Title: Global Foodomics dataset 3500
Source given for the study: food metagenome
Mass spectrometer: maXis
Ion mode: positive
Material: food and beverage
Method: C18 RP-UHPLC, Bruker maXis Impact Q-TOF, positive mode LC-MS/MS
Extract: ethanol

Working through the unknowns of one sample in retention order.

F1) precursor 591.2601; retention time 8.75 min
{"ions": [[460.2241, 5], [473.2310, 11], [474.2369, 15], [475.2466, 6], [485.2385, 6, "C24H37O10+"], [487.2517, 29], [488.2499, 16], [518.2305, 10], [531.2388, 91], [532.2447, 81], [533.2529, 44], [534.2565, 8], [589.2460, 7], [591.2598, 1000, "C25H44NaO14+ precursor"]]}
What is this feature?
Ion formula probably C25H44NaO14+. A better scan would help confirm this. Confidence 0.85.

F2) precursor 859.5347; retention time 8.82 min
{"ions": [[175.1488, 29], [263.2377, 78], [264.2438, 25], [283.0185, 195], [284.0194, 31], [337.2733, 69, "C21H37O3+"], [574.4908, 45], [575.2639, 49], [599.5046, 1000, "C36H72O4P+"], [600.5070, 469], [601.5034, 94], [603.5305, 103, "C39H71O4+"], [604.5344, 37], [605.5482, 139, "C39H73O4+"], [635.2909, 107], [636.2859, 39], [856.5010, 36], [857.5113, 31]]}
Best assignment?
Tentatively the lipid PI 36:4 (C45H79O13P, [M+H]+). Confidence 0.58.

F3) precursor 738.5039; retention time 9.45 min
{"ions": [[120.9644, 217], [164.0070, 553], [184.0713, 595], [185.0746, 122], [306.2783, 847, "C20H36NO+"], [307.2811, 100], [308.2957, 78], [575.5065, 375, "C34H72O4P+"], [576.5066, 131], [597.4844, 399], [598.4845, 144], [599.4971, 97, "C37H68NaO4+"], [601.5179, 1000], [602.5234, 167], [695.4575, 224, "C37H69NaO8P+"], [696.4652, 121], [735.5796, 77], [738.5034, 395, "C39H74NNaO8P+ precursor"]]}
Which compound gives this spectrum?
Ion formula probably C39H74NNaO8P+. Likely class: Glycerophospholipids. Confidence 0.80.

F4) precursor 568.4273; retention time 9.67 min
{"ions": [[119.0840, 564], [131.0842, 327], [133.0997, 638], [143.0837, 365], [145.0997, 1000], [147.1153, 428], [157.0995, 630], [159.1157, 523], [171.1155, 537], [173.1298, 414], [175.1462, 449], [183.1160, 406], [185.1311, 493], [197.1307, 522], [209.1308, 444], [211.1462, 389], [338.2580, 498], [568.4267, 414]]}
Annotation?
Formula candidates: C31H58N3O6+ (100% of fragment height). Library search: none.

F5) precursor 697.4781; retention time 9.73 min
{"ions": [[67.0544, 63, "C5H7+"], [95.0856, 151, "C7H11+"], [121.0995, 68, "C9H13+"], [123.1153, 69, "C9H15+"], [155.0075, 91, "C3H8O5P+"], [184.0731, 139], [245.2212, 95, "C18H29+"], [263.2377, 221], [311.2932, 58, "C20H39O2+"], [337.2804, 145, "C18H42O3P+"], [338.2776, 77], [597.4807, 62, "C39H65O4+"], [599.5023, 1000, "C39H67O4+"], [600.5063, 593], [601.5094, 169], [602.5165, 47], [603.5286, 116], [695.4522, 88]]}
Identity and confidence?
Tentatively the lipid PA 36:4 (C39H69O8P, [M+H]+). Confidence 0.50.

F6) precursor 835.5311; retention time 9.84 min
{"ions": [[95.0847, 22], [123.1151, 25], [184.0729, 23], [239.2359, 59, "C16H31O+"], [263.2372, 48, "C18H31O+"], [313.2722, 56, "C19H37O3+"], [337.2694, 20], [575.5039, 1000], [576.5063, 432], [577.5104, 121], [578.5175, 20]]}
Annotation?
Tentatively the lipid PI 34:2 (C43H79O13P, [M+H]+). Confidence 0.64.

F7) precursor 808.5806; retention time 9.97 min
{"ions": [[146.9804, 1000, "C2H5NaO4P+"], [184.0716, 150], [600.5012, 70], [603.5366, 220], [604.5427, 101], [621.4784, 128], [622.4855, 168], [625.5170, 309], [626.5244, 217], [745.4729, 98], [746.4834, 137], [747.4864, 87], [749.5082, 442, "C41H75NaO8P+"], [750.5112, 279], [751.5203, 59, "C41H77NaO8P+"], [805.5571, 219], [806.5626, 111], [808.5817, 709, "C44H84NNaO8P+ precursor"]]}
Best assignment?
Ion formula C44H84NNaO8P+; adduct and structure open. Likely class: Glycerophospholipids. Confidence 0.95.

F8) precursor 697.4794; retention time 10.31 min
{"ions": [[95.0846, 62, "C7H11+"], [123.1166, 59, "C9H15+"], [137.1313, 96, "C10H17+"], [155.0081, 108, "C3H8O5P+"], [175.1487, 60], [246.2308, 60], [263.2372, 110, "C18H31O+"], [337.2696, 269, "C21H37O3+"], [577.5182, 79, "C37H69O4+"], [597.4802, 68, "C39H65O4+"], [599.5026, 1000, "C39H67O4+"], [600.5051, 461], [601.5140, 117, "C39H69O4+"], [602.5154, 58], [603.5335, 134], [604.5242, 52], [695.4593, 54], [697.4730, 75, "C39H70O8P+ precursor"]]}
What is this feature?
Tentatively the lipid PA 36:4 (C39H69O8P, [M+H]+). Confidence 0.51.

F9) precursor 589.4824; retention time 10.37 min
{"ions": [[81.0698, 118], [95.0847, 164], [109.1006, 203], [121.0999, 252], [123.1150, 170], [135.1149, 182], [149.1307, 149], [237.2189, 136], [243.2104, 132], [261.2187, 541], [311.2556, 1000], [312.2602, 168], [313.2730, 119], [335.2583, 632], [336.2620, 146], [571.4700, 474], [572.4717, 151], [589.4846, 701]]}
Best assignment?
Neutral losses: H2O to 571.4700. Formula candidates: C37H65O5+ (100% of fragment height). Under C37H65O5+: fragments: 571.4700 C37H63O4+, 335.2583 C21H35O3+, 313.2730 C19H37O3+, 311.2556 C19H35O3+, 261.2187 C18H29O+, 243.2104 C18H27+, 237.2189 C16H29O+, 149.1307 C11H17+, 135.1149 C10H15+, 123.1150 C9H15+, 121.0999 C9H13+, 109.1006 C8H13+, 95.0847 C7H11+, 81.0698 C6H9+. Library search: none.

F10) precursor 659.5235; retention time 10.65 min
{"ions": [[355.2789, 113], [383.3067, 50, "C21H44NaO4+"], [409.3261, 85], [549.4893, 157, "C37H66NaO+"], [550.4892, 103], [571.4784, 56], [659.5222, 1000, "C39H72NaO6+ precursor"]]}
Best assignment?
Ion C39H72NaO6+, likely [M+Na]+ of C39H72O6; structure open. Likely class: Glycerolipids. A better scan would help confirm this. Confidence 0.86.

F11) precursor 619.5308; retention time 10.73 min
{"ions": [[95.0839, 109, "C7H11+"], [135.1154, 90, "C10H15+"], [173.1309, 83, "C13H17+"], [243.2097, 86, "C18H27+"], [261.2195, 424, "C18H29O+"], [262.2237, 112], [335.2578, 695, "C21H35O3+"], [336.2588, 179], [341.3045, 1000, "C21H41O3+"], [342.3084, 206], [393.9700, 103], [415.9698, 87], [455.9835, 74], [475.9922, 139], [477.9894, 224], [540.0051, 484], [558.0195, 162], [601.5193, 159, "C39H69O4+"]]}
Annotation?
Ion formula probably C39H71O5+.

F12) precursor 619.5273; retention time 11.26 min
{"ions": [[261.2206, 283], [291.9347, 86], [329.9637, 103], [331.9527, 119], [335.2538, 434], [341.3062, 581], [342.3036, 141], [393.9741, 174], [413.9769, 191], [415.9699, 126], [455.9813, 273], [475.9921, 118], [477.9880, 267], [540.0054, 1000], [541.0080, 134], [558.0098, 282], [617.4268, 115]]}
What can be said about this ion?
Ion formula C39H71O5+; adduct and structure open. Much of the strong signal is not assigned to this ion.

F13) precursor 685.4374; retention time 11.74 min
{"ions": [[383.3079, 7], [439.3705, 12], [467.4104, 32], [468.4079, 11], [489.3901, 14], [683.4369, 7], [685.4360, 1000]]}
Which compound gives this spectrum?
Ion formula probably C42H63NaO4P+. Another ion of the same compound would help confirm this.

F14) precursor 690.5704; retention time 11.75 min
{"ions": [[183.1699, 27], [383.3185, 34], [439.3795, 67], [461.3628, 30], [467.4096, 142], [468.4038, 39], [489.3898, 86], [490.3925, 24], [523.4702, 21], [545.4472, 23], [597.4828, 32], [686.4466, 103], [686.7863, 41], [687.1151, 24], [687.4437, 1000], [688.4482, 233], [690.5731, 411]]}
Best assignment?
Ion formula probably C41H78NaO6+. What was isolated is the M+1 isotope of that ion.

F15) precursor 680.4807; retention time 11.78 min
{"ions": [[439.2012, 220, "C26H32O4P+"], [440.2101, 72], [495.1532, 39], [495.2659, 989, "C30H40O4P+"], [496.2668, 231], [497.2686, 27], [551.3296, 1000], [552.3325, 365], [553.3365, 40], [607.2791, 30], [607.3893, 768, "C38H56O4P+"], [608.3961, 342], [609.4014, 87], [663.4543, 594, "C42H64O4P+"], [664.4581, 296], [665.4520, 49]]}
What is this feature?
Ion formula probably C42H67NO4P+. Likely class: Organic phosphoric acids and derivatives. Confidence 0.86.

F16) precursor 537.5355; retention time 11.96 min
{"ions": [[281.2946, 133, "C18H37N2+"], [282.2784, 1000, "C18H36NO+"], [283.2813, 205], [299.3046, 178, "C18H39N2O+"], [300.3089, 50]]}
What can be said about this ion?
Tentatively N-[2-(hexadecanoylamino)ethyl]hexadecanamide, CCCCCCCCCCCCCCCC(=O)NCCNC(=O)CCCCCCCCCCCCCCC or a related isomer (C34H68N2O2, [M+H]+). Likely class: Fatty Acyls. Confidence 0.68.
Ranked candidates for C34H68N2O2 [M+H]+: N-[2-(hexadecanoylamino)ethyl]hexadecanamide, CCCCCCCCCCCCCCCC(=O)NCCNC(=O)CCCCCCCCCCCCCCC, p=68% | other, p=32%

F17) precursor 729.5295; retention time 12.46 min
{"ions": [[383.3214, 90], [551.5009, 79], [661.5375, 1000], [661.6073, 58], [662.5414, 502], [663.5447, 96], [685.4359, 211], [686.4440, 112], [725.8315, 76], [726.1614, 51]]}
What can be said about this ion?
Ion formula probably C41H76O8P+. What was isolated is the M+2 isotope of that ion.

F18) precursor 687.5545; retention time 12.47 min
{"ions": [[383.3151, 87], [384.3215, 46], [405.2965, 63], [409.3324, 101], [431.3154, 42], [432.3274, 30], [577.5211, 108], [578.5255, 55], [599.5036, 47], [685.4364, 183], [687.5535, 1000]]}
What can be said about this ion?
Ion formula C41H76NaO6+; adduct and structure open.

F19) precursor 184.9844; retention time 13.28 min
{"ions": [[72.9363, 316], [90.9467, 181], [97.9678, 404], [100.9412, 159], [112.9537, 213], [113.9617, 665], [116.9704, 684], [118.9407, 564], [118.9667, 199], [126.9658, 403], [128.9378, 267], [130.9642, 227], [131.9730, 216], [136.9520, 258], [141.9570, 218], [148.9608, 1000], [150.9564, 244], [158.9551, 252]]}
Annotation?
Reads as inorganic or metal-containing ion. Confidence 0.80.

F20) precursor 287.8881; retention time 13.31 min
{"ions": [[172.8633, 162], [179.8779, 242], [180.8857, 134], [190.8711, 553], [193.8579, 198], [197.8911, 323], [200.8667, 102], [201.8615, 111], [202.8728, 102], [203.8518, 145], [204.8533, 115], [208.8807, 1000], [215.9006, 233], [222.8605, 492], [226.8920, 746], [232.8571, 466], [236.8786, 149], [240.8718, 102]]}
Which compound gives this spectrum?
Reads as inorganic or metal-containing ion. Confidence 0.80.

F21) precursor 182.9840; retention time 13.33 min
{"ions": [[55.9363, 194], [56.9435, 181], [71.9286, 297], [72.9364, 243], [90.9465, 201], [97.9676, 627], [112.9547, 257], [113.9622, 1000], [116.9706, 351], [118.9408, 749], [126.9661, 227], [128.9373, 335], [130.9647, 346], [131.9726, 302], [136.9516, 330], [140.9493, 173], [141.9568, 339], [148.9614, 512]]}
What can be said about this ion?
Reads as inorganic or metal-containing ion. Confidence 0.80.
